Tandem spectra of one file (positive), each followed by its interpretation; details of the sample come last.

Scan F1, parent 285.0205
108.0438:100[C6H6NO+] 156.0106:79[C6H6NO2S+ (piece *S(=O)(=O)c1ccc(N)cc1)] 130.0156:13[C4H5ClN3+ (piece *Nc1ccc(Cl)nn1)] 92.0484:13[C6H6N+ (piece *c1ccc(N)cc1)] 109.0466:6 157.0131:4 158.0059:3 132.0133:3
-> [M+H]+ of C10H9ClN4O2S, probably Sulfachloropyridazine, Nc1ccc(S(=O)(=O)Nc2ccc(Cl)nn2)cc1. Likely class: Benzene and substituted derivatives. (p = 0.78). Observed at 214 s.
Candidates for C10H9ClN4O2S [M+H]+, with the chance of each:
  Sulfachloropyridazine, Nc1ccc(S(=O)(=O)Nc2ccc(Cl)nn2)cc1, p=0.78
  Sulfaclozine, Nc1ccc(S(=O)(=O)Nc2cncc(Cl)n2)cc1, p=0.04
  none of these, p=0.18

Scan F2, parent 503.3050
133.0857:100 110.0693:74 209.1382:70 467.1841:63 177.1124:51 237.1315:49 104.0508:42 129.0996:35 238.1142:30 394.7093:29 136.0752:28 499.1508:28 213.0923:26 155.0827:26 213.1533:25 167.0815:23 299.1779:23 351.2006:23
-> The ion is C22H47O12+. This scan alone may not settle the call. Much of the strong signal is not assigned to this ion. Observed at 217 s.

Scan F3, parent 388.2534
133.0853:100[C6H13O3+] 177.1102:67[C8H17O4+] 371.2261:28[C16H35O9+ (loss of NH3)] 221.1409:10 151.0977:9 195.1217:9[C8H19O5+] 159.0728:9 178.1153:9 239.1492:8 213.0994:8 89.0600:7[C4H9O2+] 224.1037:6 372.2283:6 212.1389:6 205.0879:6 175.1172:6 142.1260:5 283.1732:5[C12H27O7+]
-> [M+NH4]+ of C16H34O9; probably Octaethylene glycol, OCCOCCOCCOCCOCCOCCOCCOCCO or a near isomer. (p = 0.76). Observed at 181 s.
Candidates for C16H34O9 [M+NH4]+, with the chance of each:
  Octaethylene glycol, OCCOCCOCCOCCOCCOCCOCCOCCO, p=0.47
  none of these, p=0.53

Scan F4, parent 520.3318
133.0843:100[C6H13O3+ (piece *CCOCCOCCO)] 177.1107:42[C8H17O4+ (piece *CCOCCOCCOCCO)] 503.3068:40[C22H47O12+ (loss of NH3)] 179.1196:27 129.1004:22 120.0817:16 221.1370:14[C10H21O5+ (piece *CCOCCOCCOCCOCCO)] 504.3042:14 459.2808:12 283.1709:11[C12H27O7+ (piece *OCCOCCOCCOCCOCCOCCO)] 134.0884:11 175.0974:11 187.1071:11 136.0790:10 474.2619:10 485.2071:10 230.1940:9 293.1811:9
-> [M+NH4]+ of C22H46O12, probably undecaethylene glycol, OCCOCCOCCOCCOCCOCCOCCOCCOCCOCCOCCO. This scan alone may not settle the call. (p = 0.73). Observed at 216 s.
Candidates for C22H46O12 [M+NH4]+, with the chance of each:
  undecaethylene glycol, OCCOCCOCCOCCOCCOCCOCCOCCOCCOCCOCCO, p=0.73
  none of these, p=0.27

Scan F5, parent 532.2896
532.2877:100[C22H42N7O6S+ precursor] 175.1183:31[C6H15N4O2+] 229.1309:26[C14H17N2O+] 287.1425:20 246.1537:18[C9H20N5O3+] 158.0889:17 114.0661:13[C4H8N3O+] 185.1256:12 342.2162:12 115.0846:11 146.0596:10[C9H8NO+] 514.2766:9[C22H40N7O5S+ (loss of H2O)] 157.1320:8[C8H17N2O+] 204.1347:7 112.0881:7 256.1319:7 288.1473:7 506.5052:7
-> Best ion formula, uncertain: C22H42N7O6S+. (p = 0.66). Observed at 184 s.

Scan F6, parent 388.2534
133.0850:100[C6H13O3+ (piece *CCOCCOCCO)] 177.1115:51[C8H17O4+ (piece *CCOCCOCCOCCO)] 371.2262:30[C16H35O9+ (loss of NH3)] 221.1366:16 283.1748:12[C12H27O7+ (piece *OCCOCCOCCOCCOCCOCCO)] 327.2018:10 205.0907:9 133.1075:9 134.0863:9 175.0927:7 239.1458:6[C10H23O6+ (piece *OCCOCCOCCOCCOCCO)] 171.1106:6 195.1187:5 187.0720:4 285.1697:4[C15H25O5+] 372.2347:4 197.1599:4 286.1419:4
-> [M+NH4]+ of C16H34O9, probably Octaethylene glycol, OCCOCCOCCOCCOCCOCCOCCOCCO. Likely class: Organooxygen compounds. (p = 0.87). Observed at 182 s.
Candidates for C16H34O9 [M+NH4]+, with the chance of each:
  Octaethylene glycol, OCCOCCOCCOCCOCCOCCOCCOCCO, p=0.87
  none of these, p=0.13

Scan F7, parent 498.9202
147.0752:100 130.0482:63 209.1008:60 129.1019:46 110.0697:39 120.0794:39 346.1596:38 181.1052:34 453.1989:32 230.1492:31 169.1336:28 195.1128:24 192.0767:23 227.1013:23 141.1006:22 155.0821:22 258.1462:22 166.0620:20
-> Fragments with one fitting formula: 169.1336 C9H17N2O+. No formula scored well. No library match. Observed at 194 s.

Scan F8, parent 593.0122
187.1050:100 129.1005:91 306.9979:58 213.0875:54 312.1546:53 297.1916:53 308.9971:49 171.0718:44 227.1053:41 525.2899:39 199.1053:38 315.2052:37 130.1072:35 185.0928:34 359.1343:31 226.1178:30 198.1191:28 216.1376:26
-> Best ion formula, uncertain: C20H18Cl2N8NaO4S2+. What was isolated is the M+2 isotope of that ion. Observed at 218 s.

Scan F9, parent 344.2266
133.0849:100[C6H13O3+] 177.1106:40[C8H17O4+] 327.2015:15[C14H31O8+ (loss of NH3)] 283.1746:14[C12H27O7+ (loss of C2H7NO)] 116.0708:11 136.0591:11 297.1904:9[C13H29O7+ (loss of CH5NO)] 221.1355:8 239.1453:8[C10H23O6+] 195.1184:8 120.0752:8 178.1153:7 328.2062:6 118.9951:6 185.0985:6 121.0880:6 129.1073:6 161.0656:6
-> [M+NH4]+ of C14H30O8; best candidate, uncertain: heptaethylene glycol, OCCOCCOCCOCCOCCOCCOCCO. (p = 0.58). Observed at 160 s.
Candidates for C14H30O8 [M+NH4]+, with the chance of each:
  heptaethylene glycol, OCCOCCOCCOCCOCCOCCOCCO, p=0.58
  none of these, p=0.42

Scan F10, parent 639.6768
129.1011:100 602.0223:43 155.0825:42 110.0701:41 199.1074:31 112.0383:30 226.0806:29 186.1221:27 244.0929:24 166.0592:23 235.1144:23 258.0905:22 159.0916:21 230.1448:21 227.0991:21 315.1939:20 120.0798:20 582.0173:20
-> Fragments with one fitting formula: 120.0798 C8H10N+, 112.0383 C5H6NO2+. Commonly read as 120.0798 (phenylalanine immonium), though other structures fit. No formula scored well. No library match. Observed at 224 s.

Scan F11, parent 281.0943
120.0796:100[C8H10N+] 149.0223:29[C8H5O3+] 132.0787:27 121.0832:11 117.0530:11[C5H9O3+] 149.0570:10[C7H10NaO2+] 166.0832:10[C7H13NNaO2+] 103.0543:9[C8H7+] 130.0650:9[C9H8N+] 144.0824:9[C7H14NS+] 190.0673:7[C11H12NS+ (loss of H6NNaO3)] 108.0859:7 62.0302:7 150.0288:6 97.0577:6 104.0609:6 192.0865:6 178.0841:6
-> Best ion formula, uncertain: C11H18N2NaO3S+. This ion alone may not settle the call. (p = 0.55). Observed at 165 s.

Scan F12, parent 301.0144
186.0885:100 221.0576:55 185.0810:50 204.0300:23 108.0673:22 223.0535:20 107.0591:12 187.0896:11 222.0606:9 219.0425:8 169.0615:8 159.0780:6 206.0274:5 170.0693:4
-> Precursor loses SO3 to 221.0576. Tentative formulas, best first: C10H10ClN4O3S+ 0.11. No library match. Observed at 41 s.

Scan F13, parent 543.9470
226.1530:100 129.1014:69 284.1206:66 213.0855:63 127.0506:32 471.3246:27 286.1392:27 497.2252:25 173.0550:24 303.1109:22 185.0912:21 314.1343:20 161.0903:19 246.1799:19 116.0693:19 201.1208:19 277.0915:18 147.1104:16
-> Fragments with one fitting formula: 161.0903 C6H13N2O3+, 147.1104 C6H15N2O2+, 116.0693 C5H10NO2+. No formula scored well. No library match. Observed at 209 s.

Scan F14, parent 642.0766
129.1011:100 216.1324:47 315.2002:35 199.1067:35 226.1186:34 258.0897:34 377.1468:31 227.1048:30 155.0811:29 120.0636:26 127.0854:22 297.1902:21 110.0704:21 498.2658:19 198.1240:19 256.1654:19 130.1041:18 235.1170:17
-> Fragments with one fitting formula: 120.0636 C4H10NO3+. No formula scored well. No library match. Observed at 218 s.

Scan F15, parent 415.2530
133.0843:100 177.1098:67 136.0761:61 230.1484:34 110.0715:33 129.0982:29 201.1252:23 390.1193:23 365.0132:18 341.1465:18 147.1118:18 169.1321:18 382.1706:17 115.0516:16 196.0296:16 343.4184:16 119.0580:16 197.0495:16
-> No formula scored well. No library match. Observed at 191 s.

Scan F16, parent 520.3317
133.0853:100[C6H13O3+ (piece *CCOCCOCCO)] 177.1110:44[C8H17O4+ (piece *CCOCCOCCOCCO)] 503.3072:20 221.1369:14[C10H21O5+ (piece *CCOCCOCCOCCOCCO)] 136.0741:13 134.0880:11 129.1029:9 195.1217:9[C8H19O5+ (piece *OCCOCCOCCOCCO)] 178.1157:7 504.3077:7 459.2794:7[C20H43O11+ (piece *OCCOCCOCCOCCOCCOCCOCCOCCOCCOCCO)] 309.1887:7 265.1591:6 175.0960:6[C8H15O4+] 294.1588:5 147.0423:4[C9H7O2+] 322.1824:4 199.1113:4
-> [M+NH4]+ of C22H46O12, probably undecaethylene glycol, OCCOCCOCCOCCOCCOCCOCCOCCOCCOCCOCCO. Likely class: Organooxygen compounds. (p = 0.85). Observed at 220 s.
Candidates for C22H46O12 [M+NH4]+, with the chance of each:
  undecaethylene glycol, OCCOCCOCCOCCOCCOCCOCCOCCOCCOCCOCCO, p=0.85
  none of these, p=0.15

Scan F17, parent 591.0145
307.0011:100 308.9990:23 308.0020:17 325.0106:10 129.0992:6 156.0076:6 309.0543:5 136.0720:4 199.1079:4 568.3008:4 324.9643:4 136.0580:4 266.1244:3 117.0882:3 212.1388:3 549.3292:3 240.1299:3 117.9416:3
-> The ion is C20H18Cl2N8NaO4S2+. This scan alone may not settle the call. (p = 0.95). Observed at 207 s.

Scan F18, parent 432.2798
133.0846:100[C6H13O3+ (piece *CCOCCOCCO)] 177.1111:41[C8H17O4+ (piece *CCOCCOCCOCCO)] 89.0594:8[C4H9O2+ (piece *CCOCCO)] 415.2531:8[C18H39O10+ (loss of NH3)] 178.1143:6 227.1006:6 221.1373:6[C10H21O5+ (piece *CCOCCOCCOCCOCCO)] 134.0892:5 371.2291:5 110.0692:4 175.0952:4[C8H15O4+] 283.1776:4 219.1234:4 217.1398:4 254.1497:3 135.0898:3
-> [M+NH4]+ of C18H38O10, probably Nonaethylene glycol, OCCOCCOCCOCCOCCOCCOCCOCCOCCO. Likely class: Organooxygen compounds. (p = 0.75). Observed at 198 s.
Candidates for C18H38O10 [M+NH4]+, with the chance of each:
  Nonaethylene glycol, OCCOCCOCCOCCOCCOCCOCCOCCOCCO, p=0.75
  none of these, p=0.25

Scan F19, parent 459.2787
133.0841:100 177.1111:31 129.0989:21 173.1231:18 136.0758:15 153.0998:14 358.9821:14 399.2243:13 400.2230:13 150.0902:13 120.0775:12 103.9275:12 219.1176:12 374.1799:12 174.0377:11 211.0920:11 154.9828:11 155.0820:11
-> The ion is C20H43O11+. This scan alone may not settle the call. Observed at 205 s.

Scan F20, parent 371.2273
133.0856:100[C6H13O3+] 177.1101:24[C8H17O4+] 120.0771:13 270.9158:13 247.9256:11 271.1481:11 175.0988:11 297.9846:10 317.1678:9 131.0716:9 276.9825:8 216.8345:8 197.1016:8[C7H17O6+] 285.1267:8 289.0064:8 228.1088:8 258.1401:8 277.9792:7
-> Best ion formula, uncertain: C16H35O9+. (p = 0.70). Observed at 182 s.

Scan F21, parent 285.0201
108.0434:100[C6H6NO+] 156.0104:85[C6H6NO2S+ (piece *S(=O)(=O)c1ccc(N)cc1)] 92.0484:20[C6H6N+ (piece *c1ccc(N)cc1)] 130.0164:12[C4H5ClN3+ (piece *Nc1ccc(Cl)nn1)] 157.0132:11 109.0472:7 158.0080:5 132.0131:5
-> [M+H]+ of C10H9ClN4O2S, probably Sulfachloropyridazine, Nc1ccc(S(=O)(=O)Nc2ccc(Cl)nn2)cc1. Likely class: Benzene and substituted derivatives. (p = 0.78). Observed at 203 s.
Candidates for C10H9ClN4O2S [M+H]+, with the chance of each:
  Sulfachloropyridazine, Nc1ccc(S(=O)(=O)Nc2ccc(Cl)nn2)cc1, p=0.78
  Sulfaclozine, Nc1ccc(S(=O)(=O)Nc2cncc(Cl)n2)cc1, p=0.04
  none of these, p=0.18

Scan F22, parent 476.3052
133.0851:100[C6H13O3+] 177.1109:43[C8H17O4+] 110.0706:36 459.2793:33[C20H43O11+ (loss of NH3)] 120.0798:22 209.1017:21[C8H17O6+] 221.1369:18[C10H21O5+] 134.0877:14 319.8519:11 223.1542:10 111.0755:10 129.1007:9 178.1118:9 175.0913:9 246.0710:9 182.1084:8 415.2442:8 221.0867:8
-> Best ion formula, uncertain: C20H46NO11+. (p = 0.72). Observed at 204 s.

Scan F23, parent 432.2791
133.0846:100[C6H13O3+ (piece *CCOCCOCCO)] 177.1106:56[C8H17O4+ (piece *CCOCCOCCOCCO)] 415.2499:21[C18H39O10+ (loss of NH3)] 136.0770:12 129.1033:9 221.1353:9[C10H21O5+ (piece *CCOCCOCCOCCOCCO)] 175.0940:8[C8H15O4+] 371.2293:7 416.2495:7[C17H38NO10+ (loss of CH4)] 147.1170:6[C11H15+] 89.0583:5[C4H9O2+ (piece *CCOCCO)] 239.1521:5 117.0882:5 227.0982:5 178.1160:5 187.1406:5 253.1661:5 200.1364:5
-> [M+NH4]+ of C18H38O10, probably Nonaethylene glycol, OCCOCCOCCOCCOCCOCCOCCOCCOCCO. Likely class: Organooxygen compounds. (p = 0.73). Observed at 190 s.
Candidates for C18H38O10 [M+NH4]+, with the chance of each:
  Nonaethylene glycol, OCCOCCOCCOCCOCCOCCOCCOCCOCCO, p=0.73
  none of these, p=0.27

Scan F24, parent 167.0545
151.0230:100[C4H7O6+ (loss of CH4)] 133.0126:50[C4H5O5+ (loss of CH6O)] 115.0023:22[C4H3O4+ (loss of CH8O2)] 152.0236:18 134.0128:11 135.0080:8 149.0441:8[C5H9O5+ (loss of H2O)] 124.0833:8 116.0054:7 153.0203:7 120.9744:6 83.0672:5 144.9599:5 150.9242:5 97.9921:5 89.0389:5 124.9878:5 130.9992:5
-> Best ion formula, uncertain: C5H11O6+. This scan alone may not settle the call. (p = 0.84). Observed at 223 s.
Candidates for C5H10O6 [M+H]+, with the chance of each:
  Xylonic acid, O=C(O)C(O)C(O)C(O)CO, p=0.25
  Xylan,Birch, OC1OC(O)C(O)C(O)C1O, p=0.03
  none of these, p=0.72

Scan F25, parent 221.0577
186.0885:100 185.0804:87[C10H9N4+ (loss of HCl)] 149.0231:85 108.0668:56 107.0590:26[C6H7N2+] 120.0798:24[C8H10N+] 221.0564:19[C10H10ClN4+ precursor] 187.0900:11 160.0876:10 103.0535:9[C8H7+] 170.0699:9[C10H8N3+ (loss of H2ClN)] 121.0273:7 168.0579:7 158.0683:7 122.0327:6 204.0388:6 219.0377:5 117.0689:5
-> Ion C10H10ClN4+, likely [M+H]+ of C10H9ClN4; structure open. (p = 0.78). Observed at 42 s.
Candidates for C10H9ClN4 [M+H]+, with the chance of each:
  4-N-(6-chloropyridazin-3-yl)benzene-1,4-diamine, Nc1ccc(Nc2ccc(Cl)nn2)cc1, p=0.22
  none of these, p=0.78

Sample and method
Organism: Homo sapiens
Mass spectrometer: maXis
Study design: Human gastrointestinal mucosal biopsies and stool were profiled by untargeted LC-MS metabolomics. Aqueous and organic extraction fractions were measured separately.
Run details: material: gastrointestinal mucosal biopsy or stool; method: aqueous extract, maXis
Title: Human dataset
Tags: Human, Gastrointestinal tract
